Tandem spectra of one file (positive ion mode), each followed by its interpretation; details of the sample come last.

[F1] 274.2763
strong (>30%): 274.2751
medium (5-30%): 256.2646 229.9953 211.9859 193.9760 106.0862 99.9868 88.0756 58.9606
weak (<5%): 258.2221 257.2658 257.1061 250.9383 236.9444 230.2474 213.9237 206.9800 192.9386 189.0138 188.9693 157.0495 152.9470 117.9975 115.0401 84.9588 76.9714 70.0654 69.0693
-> Tentative composition C16H36NO2+. Retention 26.1 min.

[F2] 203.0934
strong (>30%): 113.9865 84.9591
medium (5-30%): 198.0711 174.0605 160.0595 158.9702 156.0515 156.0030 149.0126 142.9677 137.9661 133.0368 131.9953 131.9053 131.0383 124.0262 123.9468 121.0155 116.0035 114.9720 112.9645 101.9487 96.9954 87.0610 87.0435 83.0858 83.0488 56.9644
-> By mass alone: 83.0858 C6H11+. Retention 26.2 min.

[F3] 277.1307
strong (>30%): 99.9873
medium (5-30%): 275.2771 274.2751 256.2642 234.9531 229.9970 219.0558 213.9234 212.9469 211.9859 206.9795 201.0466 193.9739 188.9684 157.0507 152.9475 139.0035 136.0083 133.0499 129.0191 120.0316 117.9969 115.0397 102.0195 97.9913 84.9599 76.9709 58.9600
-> By mass alone: 129.0191 C5H5O4+, 115.0397 C5H7O3+, 102.0195 C3H4NO3+. Retention 26.2 min.

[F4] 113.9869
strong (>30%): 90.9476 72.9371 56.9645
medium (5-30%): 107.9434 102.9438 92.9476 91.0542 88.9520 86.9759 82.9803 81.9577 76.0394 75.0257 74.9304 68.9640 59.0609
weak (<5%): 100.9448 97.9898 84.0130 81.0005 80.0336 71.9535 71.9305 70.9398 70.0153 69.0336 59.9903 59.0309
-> Reads as inorganic or metal-containing ion. (p = 0.80). Retention 26.3 min.

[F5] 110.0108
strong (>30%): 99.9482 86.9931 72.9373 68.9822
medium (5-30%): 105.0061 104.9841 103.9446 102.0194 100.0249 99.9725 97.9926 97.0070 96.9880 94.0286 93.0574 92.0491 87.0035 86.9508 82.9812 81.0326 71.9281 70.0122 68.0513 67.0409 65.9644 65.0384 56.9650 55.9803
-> Neutral losses: 3 H2O to 55.9803. Retention 26.3 min.

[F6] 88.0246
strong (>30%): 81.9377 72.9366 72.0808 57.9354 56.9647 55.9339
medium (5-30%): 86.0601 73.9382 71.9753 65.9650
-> No confident match or formula. Retention 26.3 min.

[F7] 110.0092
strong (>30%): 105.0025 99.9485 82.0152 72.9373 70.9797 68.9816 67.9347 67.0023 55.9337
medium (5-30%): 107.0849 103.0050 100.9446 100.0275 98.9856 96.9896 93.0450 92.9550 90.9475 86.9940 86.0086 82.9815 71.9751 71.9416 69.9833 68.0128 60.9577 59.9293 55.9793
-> Neutral losses: CO to 82.0152. By mass alone: 68.0128 C3H2NO+. Retention 26.4 min.

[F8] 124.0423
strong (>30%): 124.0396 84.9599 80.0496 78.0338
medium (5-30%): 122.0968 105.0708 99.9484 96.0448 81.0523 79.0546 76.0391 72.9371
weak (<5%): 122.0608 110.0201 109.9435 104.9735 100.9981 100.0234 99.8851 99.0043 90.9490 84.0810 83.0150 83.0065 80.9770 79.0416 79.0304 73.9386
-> By mass alone: 76.0391 C2H6NO2+. Retention 26.5 min.

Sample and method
Mass spectrometer: maXis
This injection: run type: blank
Dataset: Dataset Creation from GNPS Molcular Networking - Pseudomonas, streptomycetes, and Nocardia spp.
